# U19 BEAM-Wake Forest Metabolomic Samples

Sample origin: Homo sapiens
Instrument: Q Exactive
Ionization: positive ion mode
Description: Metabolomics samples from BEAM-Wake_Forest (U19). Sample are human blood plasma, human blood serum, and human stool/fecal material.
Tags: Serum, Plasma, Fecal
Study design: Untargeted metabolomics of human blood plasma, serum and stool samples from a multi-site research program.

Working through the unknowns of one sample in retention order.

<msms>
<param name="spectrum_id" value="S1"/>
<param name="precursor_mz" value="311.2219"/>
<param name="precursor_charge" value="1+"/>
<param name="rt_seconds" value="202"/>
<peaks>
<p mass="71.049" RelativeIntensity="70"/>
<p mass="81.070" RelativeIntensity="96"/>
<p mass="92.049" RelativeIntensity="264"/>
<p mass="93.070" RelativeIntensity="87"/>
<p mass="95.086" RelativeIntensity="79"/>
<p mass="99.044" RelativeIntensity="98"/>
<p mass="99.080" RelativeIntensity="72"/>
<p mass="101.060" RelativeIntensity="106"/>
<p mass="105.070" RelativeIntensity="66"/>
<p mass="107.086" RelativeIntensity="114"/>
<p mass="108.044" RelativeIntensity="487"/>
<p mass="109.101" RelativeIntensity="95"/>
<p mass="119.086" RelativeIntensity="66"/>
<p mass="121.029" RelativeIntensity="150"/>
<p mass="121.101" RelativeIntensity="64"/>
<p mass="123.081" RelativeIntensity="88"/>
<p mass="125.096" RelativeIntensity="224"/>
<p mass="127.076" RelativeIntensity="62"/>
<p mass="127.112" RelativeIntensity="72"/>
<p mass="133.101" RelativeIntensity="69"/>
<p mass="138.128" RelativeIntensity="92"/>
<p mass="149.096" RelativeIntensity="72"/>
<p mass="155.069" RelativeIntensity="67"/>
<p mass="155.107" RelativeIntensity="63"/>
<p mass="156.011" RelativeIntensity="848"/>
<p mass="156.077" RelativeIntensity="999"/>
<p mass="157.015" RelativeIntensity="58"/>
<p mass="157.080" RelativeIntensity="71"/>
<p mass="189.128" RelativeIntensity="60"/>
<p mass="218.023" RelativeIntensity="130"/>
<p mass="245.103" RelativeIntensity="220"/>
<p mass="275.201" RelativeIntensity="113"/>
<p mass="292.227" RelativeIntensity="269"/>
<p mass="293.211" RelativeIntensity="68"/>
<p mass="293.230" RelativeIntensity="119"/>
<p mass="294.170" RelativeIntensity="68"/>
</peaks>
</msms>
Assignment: Neutral losses: 2 H2O to 275.201. Ion formula C18H31O4+; adduct and structure open. This scan alone may not settle the call.

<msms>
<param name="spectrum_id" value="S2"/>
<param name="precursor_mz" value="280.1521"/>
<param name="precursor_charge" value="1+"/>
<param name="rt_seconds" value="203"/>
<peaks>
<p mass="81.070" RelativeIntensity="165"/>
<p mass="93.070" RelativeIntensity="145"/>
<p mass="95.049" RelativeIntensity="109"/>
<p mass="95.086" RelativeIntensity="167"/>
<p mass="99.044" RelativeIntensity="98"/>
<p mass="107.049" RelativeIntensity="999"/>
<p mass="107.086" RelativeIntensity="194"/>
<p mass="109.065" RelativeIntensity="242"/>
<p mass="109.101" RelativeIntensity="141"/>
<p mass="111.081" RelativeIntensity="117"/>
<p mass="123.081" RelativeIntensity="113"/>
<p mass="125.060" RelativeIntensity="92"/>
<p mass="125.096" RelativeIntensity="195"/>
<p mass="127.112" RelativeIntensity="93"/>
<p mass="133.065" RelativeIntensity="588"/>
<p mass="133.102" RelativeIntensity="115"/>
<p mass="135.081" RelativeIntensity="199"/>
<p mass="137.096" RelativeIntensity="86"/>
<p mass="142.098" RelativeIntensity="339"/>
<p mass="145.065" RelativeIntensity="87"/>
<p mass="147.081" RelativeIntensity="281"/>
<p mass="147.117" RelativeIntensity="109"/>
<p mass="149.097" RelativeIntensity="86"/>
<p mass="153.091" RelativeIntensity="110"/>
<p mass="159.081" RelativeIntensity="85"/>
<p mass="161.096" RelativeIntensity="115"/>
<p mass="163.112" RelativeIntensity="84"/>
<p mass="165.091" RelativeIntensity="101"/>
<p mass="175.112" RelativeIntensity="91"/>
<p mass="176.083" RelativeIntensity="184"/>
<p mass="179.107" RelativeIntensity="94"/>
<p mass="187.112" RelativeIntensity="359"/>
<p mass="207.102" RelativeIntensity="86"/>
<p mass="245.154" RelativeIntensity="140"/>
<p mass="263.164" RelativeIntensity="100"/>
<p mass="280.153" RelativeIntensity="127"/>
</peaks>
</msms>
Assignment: Ion C13H23NNaO4+, likely [M+Na]+ of C13H23NO4; structure open. This ion alone may not settle the call. (p = 0.75)

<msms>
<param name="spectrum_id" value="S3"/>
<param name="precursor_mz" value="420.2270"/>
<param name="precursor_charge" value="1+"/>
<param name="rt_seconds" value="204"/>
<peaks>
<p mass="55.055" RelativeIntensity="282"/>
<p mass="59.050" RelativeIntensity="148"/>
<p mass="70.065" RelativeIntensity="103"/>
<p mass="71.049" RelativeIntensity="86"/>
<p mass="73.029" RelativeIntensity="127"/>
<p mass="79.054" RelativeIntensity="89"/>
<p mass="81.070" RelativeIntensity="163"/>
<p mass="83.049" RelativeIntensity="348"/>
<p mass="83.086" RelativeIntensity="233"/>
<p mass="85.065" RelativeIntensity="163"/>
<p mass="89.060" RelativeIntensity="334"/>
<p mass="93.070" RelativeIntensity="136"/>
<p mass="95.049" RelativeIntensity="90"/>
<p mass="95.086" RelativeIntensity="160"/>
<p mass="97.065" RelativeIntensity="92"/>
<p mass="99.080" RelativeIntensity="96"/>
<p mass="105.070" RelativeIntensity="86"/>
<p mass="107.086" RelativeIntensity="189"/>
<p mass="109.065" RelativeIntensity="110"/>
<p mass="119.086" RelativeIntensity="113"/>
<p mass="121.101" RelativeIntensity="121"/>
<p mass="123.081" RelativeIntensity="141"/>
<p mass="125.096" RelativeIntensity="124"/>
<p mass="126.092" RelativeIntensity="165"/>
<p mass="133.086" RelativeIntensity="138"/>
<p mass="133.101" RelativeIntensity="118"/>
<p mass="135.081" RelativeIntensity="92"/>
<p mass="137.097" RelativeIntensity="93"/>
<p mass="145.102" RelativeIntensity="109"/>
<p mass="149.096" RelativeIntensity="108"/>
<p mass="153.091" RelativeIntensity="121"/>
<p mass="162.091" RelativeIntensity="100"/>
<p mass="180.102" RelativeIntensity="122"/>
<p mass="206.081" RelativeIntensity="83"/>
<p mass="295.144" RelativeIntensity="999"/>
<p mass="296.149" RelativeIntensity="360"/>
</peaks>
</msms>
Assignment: Best ion formula, uncertain: C25H30N3O3+. This scan alone may not settle the call. (p = 0.60)

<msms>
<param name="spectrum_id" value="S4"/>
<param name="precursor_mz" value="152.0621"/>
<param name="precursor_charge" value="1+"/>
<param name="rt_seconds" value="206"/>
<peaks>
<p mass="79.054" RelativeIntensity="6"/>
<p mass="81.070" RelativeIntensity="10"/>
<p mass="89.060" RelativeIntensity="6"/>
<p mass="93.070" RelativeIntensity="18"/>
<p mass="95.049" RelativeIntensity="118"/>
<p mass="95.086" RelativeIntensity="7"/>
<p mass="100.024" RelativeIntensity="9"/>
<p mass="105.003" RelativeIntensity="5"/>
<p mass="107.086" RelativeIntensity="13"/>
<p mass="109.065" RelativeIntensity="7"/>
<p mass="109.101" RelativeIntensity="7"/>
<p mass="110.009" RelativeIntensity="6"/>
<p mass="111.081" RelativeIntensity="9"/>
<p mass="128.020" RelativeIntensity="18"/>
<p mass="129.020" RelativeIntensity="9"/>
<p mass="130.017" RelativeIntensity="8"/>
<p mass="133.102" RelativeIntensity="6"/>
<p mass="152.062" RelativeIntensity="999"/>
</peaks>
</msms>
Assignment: Fragments with one fitting formula: 89.060 C4H9O2+.

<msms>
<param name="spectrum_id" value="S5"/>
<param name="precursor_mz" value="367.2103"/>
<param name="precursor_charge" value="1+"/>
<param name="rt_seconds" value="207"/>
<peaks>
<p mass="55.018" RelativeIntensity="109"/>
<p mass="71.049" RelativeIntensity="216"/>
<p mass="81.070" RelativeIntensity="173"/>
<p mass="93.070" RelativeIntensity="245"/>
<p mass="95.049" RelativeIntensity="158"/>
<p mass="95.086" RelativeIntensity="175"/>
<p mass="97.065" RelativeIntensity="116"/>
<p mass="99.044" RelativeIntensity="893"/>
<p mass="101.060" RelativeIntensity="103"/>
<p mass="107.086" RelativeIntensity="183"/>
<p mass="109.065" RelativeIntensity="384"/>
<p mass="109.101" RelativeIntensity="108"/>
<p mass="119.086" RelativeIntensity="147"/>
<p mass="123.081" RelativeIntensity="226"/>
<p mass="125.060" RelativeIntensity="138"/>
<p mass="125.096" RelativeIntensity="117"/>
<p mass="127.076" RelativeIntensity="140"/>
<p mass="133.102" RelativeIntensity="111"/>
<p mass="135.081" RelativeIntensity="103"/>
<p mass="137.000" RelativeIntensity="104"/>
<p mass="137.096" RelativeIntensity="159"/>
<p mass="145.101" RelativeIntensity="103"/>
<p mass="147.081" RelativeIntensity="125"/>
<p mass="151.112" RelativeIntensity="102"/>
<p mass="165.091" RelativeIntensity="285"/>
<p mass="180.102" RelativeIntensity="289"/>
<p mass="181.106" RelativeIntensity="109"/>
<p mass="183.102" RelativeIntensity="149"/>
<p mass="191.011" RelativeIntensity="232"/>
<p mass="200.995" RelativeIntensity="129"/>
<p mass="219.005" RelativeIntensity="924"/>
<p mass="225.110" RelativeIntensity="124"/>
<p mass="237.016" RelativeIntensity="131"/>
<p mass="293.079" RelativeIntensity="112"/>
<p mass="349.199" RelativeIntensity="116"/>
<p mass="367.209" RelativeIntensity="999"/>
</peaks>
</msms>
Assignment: Neutral losses: H2O to 349.199. Best ion formula, uncertain: C18H32NaO6+. (p = 0.64)

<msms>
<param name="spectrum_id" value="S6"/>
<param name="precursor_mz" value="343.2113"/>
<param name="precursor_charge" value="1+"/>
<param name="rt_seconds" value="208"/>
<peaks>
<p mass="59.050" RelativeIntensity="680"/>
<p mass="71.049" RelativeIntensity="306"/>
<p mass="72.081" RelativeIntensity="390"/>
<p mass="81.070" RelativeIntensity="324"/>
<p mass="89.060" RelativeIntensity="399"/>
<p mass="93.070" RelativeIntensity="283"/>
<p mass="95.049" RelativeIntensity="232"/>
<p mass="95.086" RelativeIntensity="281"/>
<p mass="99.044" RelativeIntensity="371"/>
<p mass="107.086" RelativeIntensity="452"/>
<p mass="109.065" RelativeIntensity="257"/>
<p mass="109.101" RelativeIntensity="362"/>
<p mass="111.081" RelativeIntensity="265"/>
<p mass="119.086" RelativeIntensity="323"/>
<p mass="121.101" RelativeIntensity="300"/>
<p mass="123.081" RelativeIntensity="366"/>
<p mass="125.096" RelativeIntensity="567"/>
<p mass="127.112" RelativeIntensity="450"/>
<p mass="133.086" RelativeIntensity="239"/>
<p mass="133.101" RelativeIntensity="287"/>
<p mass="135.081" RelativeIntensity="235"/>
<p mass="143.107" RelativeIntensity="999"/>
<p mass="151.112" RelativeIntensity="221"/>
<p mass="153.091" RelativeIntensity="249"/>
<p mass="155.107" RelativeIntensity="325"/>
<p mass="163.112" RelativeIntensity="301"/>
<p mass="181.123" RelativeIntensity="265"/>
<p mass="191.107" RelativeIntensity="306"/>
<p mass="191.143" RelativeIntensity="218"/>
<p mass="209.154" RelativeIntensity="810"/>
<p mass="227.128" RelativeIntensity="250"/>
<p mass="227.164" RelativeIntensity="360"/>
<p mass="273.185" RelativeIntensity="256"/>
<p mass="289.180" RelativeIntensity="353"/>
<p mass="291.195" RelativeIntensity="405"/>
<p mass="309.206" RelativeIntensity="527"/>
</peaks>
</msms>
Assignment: Neutral losses: 3 H2O to 289.180. Peaks explained: 209.154 C13H21O2+, 143.107 C8H15O2+. Best ion formula, uncertain: C18H31O6+. (p = 0.89)

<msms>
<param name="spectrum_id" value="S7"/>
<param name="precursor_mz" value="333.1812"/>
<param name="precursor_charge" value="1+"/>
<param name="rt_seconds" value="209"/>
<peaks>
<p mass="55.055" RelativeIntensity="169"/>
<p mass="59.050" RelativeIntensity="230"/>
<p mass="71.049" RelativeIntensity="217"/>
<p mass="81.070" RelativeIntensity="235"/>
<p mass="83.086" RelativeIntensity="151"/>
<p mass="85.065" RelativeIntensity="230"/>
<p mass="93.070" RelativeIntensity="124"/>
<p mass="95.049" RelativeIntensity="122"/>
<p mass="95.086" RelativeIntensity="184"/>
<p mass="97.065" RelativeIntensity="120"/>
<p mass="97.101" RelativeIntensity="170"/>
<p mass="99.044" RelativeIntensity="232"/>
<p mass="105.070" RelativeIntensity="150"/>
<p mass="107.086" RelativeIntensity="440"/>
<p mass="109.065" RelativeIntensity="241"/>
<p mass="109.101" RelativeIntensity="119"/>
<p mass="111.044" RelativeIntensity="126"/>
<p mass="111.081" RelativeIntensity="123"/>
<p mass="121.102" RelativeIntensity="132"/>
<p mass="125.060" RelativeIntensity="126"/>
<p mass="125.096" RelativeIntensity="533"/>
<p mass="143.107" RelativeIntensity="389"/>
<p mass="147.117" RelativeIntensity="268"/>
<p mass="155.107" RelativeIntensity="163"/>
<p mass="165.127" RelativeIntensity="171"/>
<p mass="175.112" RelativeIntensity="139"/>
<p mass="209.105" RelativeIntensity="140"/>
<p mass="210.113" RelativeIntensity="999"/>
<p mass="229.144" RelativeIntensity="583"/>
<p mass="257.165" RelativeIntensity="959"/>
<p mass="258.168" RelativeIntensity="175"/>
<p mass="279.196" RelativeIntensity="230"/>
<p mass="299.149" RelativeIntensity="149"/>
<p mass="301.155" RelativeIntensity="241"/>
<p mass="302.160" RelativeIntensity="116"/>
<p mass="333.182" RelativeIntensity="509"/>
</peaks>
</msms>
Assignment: Neutral losses: CH4O to 301.155. Ion C18H25N2O4+, likely [M+H]+ of C18H24N2O4; structure open. This scan alone may not settle the call. (p = 0.91)

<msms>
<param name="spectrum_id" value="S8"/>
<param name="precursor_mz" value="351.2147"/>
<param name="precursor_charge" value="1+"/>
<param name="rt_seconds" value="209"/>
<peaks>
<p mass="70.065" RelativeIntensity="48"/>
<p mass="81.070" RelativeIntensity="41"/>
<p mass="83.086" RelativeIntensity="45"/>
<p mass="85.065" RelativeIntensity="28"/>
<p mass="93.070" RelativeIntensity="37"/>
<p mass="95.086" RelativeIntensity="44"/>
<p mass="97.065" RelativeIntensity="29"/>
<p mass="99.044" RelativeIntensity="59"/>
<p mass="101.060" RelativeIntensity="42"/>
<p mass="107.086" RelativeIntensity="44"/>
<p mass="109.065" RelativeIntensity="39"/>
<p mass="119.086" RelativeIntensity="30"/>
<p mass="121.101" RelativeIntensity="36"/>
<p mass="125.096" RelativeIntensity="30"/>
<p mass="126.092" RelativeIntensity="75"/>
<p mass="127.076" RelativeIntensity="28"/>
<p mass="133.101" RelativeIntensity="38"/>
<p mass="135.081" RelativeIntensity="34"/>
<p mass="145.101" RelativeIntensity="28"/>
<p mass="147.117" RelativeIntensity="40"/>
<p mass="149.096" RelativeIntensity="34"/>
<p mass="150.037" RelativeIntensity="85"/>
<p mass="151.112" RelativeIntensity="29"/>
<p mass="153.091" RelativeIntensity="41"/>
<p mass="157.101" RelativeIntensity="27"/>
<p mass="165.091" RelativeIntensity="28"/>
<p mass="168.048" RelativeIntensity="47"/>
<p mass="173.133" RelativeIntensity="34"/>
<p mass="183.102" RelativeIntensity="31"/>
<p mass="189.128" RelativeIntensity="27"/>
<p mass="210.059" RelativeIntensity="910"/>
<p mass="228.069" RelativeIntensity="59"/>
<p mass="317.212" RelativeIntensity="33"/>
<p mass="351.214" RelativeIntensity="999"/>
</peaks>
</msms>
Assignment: Best ion formula, uncertain: C18H32NaO5+. This scan alone may not settle the call.
